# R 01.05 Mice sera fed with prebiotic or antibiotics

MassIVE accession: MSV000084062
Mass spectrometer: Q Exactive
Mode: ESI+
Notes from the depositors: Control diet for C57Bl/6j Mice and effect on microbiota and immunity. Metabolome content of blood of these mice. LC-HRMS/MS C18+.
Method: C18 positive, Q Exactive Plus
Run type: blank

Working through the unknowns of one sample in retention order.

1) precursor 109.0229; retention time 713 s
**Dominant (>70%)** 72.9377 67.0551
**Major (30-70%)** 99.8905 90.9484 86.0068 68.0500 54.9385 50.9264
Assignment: Likely inorganic or metal-containing ion. A better scan would help confirm this.

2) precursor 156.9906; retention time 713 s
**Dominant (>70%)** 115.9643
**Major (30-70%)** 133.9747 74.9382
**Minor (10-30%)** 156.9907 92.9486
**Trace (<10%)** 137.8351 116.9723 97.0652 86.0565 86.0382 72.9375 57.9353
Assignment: Likely inorganic or metal-containing ion.

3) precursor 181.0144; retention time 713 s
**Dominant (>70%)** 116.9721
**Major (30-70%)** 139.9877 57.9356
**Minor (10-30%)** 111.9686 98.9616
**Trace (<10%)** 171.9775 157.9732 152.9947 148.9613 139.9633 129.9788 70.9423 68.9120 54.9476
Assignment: Likely inorganic or metal-containing ion.
